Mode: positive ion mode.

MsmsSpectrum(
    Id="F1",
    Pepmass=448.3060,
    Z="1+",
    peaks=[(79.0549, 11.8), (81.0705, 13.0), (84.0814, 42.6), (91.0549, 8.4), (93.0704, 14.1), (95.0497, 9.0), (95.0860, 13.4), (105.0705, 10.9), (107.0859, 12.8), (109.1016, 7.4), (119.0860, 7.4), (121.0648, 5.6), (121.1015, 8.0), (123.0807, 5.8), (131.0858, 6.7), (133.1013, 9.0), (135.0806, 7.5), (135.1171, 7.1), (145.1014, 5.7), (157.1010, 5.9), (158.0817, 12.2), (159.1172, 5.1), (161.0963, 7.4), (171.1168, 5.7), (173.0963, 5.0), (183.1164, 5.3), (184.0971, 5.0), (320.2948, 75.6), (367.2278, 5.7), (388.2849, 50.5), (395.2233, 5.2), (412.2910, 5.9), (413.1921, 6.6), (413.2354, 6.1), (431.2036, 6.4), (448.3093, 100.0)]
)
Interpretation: Main product ions: 388.2849 C24H38NO3+, 93.0704 C7H9+, 84.0814 C5H10N+. Best ion formula, uncertain: C26H42NO5+. tR 8.9 min.

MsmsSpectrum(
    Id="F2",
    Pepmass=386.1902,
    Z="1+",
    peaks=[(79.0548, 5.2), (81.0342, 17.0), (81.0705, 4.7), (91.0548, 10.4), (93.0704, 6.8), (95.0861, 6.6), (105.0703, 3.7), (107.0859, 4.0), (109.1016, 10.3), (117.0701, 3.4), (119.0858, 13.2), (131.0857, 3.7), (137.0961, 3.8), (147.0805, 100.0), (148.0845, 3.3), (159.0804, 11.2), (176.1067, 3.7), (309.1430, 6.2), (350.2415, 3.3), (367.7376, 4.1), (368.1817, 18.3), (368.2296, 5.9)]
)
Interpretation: Mass differences fit H2O to 368.1817. By mass alone: 147.0805 C10H11O+, 119.0858 C9H11+, 109.1016 C8H13+, 95.0861 C7H11+, 93.0704 C7H9+, 91.0548 C7H7+, 81.0342 C5H5O+, 79.0548 C6H7+. No confident formula. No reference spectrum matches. tR 8.3 min.

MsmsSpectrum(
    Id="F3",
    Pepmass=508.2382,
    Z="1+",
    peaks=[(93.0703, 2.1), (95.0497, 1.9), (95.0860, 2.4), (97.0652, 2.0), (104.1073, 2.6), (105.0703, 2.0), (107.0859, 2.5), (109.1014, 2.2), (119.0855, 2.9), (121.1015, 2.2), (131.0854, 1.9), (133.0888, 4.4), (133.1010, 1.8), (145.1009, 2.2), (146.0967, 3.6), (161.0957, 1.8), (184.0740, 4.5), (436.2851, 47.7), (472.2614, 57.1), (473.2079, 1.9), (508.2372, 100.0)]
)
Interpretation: By mass alone: 146.0967 C10H12N+, 119.0855 C9H11+. No confident formula. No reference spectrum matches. tR 8.3 min.

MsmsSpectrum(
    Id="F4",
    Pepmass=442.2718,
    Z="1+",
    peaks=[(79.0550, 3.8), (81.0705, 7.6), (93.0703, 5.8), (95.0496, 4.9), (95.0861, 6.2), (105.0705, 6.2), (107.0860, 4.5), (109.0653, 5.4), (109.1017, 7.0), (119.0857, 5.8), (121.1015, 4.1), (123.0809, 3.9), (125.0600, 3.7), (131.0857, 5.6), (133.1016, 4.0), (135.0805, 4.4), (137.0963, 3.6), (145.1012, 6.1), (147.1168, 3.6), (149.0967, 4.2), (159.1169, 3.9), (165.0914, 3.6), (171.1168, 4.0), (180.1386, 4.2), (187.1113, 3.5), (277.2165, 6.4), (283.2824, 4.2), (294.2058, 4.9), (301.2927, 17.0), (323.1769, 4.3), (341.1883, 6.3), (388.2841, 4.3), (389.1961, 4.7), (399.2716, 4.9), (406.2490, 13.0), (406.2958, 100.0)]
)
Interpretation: Mass differences fit HCl to 406.2958. By mass alone: 131.0857 C10H11+, 119.0857 C9H11+, 109.1017 C8H13+, 109.0653 C7H9O+, 105.0705 C8H9+, 95.0861 C7H11+, 93.0703 C7H9+, 81.0705 C6H9+. No confident formula. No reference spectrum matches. tR 8.9 min.

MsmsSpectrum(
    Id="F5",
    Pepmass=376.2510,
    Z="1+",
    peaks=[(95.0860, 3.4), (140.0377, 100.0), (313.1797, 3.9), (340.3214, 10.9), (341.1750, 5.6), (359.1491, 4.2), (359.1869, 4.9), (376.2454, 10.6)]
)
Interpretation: Likely 2-[[(Z)-hexadec-9-enoyl]-methylamino]ethanesulfonic acid, CCCCCCC=CCCCCCCCC(=O)N(C)CCS(=O)(=O)O or a close isomer (C19H37NO4S, [M+H]+). tR 8.4 min.
Possible structures for C19H37NO4S [M+H]+ (probability): 2-[[(Z)-hexadec-9-enoyl]-methylamino]ethanesulfonic acid, CCCCCCC=CCCCCCCCC(=O)N(C)CCS(=O)(=O)O 71%; other 29%

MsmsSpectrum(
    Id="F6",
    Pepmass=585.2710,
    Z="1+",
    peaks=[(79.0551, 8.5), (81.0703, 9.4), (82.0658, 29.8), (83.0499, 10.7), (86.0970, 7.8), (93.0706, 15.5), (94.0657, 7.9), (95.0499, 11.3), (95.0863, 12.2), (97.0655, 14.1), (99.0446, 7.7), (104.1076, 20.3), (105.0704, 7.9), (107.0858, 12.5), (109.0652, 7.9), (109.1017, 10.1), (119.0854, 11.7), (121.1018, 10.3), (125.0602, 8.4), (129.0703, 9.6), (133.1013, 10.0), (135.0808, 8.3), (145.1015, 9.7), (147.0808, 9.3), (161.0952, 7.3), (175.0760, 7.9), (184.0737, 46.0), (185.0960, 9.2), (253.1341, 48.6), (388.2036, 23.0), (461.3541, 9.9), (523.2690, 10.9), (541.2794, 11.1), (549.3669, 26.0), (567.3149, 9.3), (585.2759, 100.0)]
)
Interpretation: By mass alone: 107.0858 C8H11+, 104.1076 C5H14NO+, 97.0655 C6H9O+, 95.0863 C7H11+, 95.0499 C6H7O+, 93.0706 C7H9+, 83.0499 C5H7O+, 82.0658 C5H8N+. Often a marker: 104.1076 (choline); isomers are possible. No confident formula. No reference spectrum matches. tR 8.8 min.

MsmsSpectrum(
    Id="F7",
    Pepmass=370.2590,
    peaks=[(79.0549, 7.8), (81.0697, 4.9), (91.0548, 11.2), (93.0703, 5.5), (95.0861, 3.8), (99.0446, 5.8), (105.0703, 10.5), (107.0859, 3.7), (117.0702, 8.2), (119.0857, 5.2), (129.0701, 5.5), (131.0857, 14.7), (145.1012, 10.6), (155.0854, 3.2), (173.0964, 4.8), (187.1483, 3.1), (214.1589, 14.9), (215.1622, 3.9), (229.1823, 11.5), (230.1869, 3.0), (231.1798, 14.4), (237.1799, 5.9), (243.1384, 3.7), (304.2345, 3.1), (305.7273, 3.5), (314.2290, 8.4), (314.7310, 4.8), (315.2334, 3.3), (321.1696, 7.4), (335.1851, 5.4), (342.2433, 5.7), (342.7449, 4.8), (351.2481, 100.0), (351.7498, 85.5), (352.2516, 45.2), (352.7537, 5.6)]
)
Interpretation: Assigned ions: 131.0857 C10H11+, 105.0703 C8H9+, 91.0548 C7H7+. Best ion formula, uncertain: C20H36NO5+. tR 8.2 min.

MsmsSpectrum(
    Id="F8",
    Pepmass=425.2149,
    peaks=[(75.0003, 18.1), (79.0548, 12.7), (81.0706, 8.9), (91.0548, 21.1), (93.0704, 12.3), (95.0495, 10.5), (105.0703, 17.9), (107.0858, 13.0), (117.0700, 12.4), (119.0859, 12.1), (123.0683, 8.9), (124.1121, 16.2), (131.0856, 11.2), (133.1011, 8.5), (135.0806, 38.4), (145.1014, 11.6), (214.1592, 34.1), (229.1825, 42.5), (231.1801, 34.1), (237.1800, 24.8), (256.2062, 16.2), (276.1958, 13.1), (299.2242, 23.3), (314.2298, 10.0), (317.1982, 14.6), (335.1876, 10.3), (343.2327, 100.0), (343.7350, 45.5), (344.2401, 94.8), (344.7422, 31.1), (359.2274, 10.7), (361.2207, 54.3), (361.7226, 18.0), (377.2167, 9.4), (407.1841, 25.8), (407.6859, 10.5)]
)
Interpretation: By mass alone: 135.0806 C9H11O+, 124.1121 C8H14N+, 117.0700 C9H9+, 107.0858 C8H11+, 105.0703 C8H9+, 93.0704 C7H9+, 91.0548 C7H7+, 79.0548 C6H7+. Often a marker: 91.0548 (benzyl or tropylium); isomers are possible. No confident formula. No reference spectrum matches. tR 8.1 min.

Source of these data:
Source given for the study: environmental samples
Acquired on: Q Exactive
Study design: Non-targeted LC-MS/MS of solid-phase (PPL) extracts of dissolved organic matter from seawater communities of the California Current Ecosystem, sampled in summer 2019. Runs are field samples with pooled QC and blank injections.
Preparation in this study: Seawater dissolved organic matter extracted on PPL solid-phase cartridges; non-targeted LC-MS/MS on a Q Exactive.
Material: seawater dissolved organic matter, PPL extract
Extract: PPL solid-phase extraction
Setting: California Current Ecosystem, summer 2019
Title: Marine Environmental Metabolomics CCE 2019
